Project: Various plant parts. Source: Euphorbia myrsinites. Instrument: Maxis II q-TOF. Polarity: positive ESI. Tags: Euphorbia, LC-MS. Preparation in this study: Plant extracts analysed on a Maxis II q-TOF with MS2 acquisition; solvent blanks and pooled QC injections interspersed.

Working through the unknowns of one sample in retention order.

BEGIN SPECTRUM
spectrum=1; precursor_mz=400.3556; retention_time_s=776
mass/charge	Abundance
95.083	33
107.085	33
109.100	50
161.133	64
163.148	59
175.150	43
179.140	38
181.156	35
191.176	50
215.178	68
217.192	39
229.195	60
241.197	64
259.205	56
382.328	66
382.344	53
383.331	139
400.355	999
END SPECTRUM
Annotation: Ion formula probably C27H46NO+.

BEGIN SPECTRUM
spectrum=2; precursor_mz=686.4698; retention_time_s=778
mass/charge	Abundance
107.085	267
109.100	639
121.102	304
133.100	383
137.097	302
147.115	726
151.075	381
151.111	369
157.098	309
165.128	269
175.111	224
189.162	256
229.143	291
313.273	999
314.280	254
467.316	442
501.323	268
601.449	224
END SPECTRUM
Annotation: Small ions: 109.100 C8H13+, 107.085 C8H11+.

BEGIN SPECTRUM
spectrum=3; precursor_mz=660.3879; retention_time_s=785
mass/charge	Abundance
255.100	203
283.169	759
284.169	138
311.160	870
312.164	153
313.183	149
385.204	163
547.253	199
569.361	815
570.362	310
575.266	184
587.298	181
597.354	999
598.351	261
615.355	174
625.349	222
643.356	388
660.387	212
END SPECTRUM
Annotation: Ion formula probably C40H54NO7+. (p = 0.81).
Assigned peaks: 255.100 C16H15O3+; 283.169 C19H23O2+; 284.169 C11H26NO7+; 313.183 C23H23N+•; 547.253 C32H37NO7+•; 569.361 C38H49O4+ (C2H5NO3 lost); 587.298 C36H43O7+ (C4H11N lost); 597.354 C39H49O5+ (CH5NO2 lost); 598.351 C38H48NO5+ (C2H6O2 lost); 615.355 C38H49NO6+•; 625.349 C40H49O6+ (H2O + NH3 lost); 643.356 C40H51O7+ (NH3 lost); 660.387 precursor

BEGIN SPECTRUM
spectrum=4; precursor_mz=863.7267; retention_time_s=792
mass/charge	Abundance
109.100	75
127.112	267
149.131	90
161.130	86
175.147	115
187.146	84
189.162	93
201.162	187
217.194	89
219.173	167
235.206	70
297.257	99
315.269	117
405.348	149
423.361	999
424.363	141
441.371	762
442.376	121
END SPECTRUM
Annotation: Ion formula probably C60H95O3+. Another ion of the same compound would help confirm this. (p = 0.84).
Assigned peaks: 175.147 C13H19+; 187.146 C14H19+; 189.162 C14H21+; 201.162 C15H21+; 217.194 C16H25+; 219.173 C15H23O+; 235.206 C16H27O+; 297.257 C22H33+; 405.348 C30H45+; 423.361 C30H47O+; 441.371 C30H49O2+

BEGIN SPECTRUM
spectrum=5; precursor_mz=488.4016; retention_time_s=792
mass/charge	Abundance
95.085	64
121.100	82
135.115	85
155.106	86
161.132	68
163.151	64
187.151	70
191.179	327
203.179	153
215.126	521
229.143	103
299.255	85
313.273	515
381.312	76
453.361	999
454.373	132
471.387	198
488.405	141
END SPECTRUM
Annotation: Small ions: 155.106 C9H15O2+, 95.085 C7H11+.

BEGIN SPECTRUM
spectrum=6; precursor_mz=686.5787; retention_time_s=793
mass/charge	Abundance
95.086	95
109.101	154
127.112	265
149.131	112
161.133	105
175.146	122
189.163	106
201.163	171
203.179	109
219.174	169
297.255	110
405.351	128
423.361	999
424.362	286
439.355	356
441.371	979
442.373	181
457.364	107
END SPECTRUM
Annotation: Small ions: 127.112 C8H15O+, 109.101 C8H13+, 95.086 C7H11+.

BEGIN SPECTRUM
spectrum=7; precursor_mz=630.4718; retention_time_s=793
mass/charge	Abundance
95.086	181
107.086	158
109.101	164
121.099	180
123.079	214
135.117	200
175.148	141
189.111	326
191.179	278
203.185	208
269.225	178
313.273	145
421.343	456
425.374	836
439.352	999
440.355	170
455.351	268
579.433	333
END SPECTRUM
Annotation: Ion formula probably C38H64NO6+. (p = 0.60).
Assigned peaks: 95.086 C7H11+; 109.101 C8H13+; 123.079 C8H11O+; 175.148 C13H19+; 189.111 C9H17O4+; 191.179 C14H23+; 269.225 C20H29+; 313.273 C19H37O3+; 421.343 C30H45O+; 425.374 C30H49O+; 455.351 C30H47O3+

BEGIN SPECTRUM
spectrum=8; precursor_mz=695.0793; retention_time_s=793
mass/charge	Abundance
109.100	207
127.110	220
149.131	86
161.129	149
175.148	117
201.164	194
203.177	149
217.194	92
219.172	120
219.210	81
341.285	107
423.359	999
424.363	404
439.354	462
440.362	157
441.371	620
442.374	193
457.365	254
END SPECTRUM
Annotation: Small ions: 109.100 C8H13+.
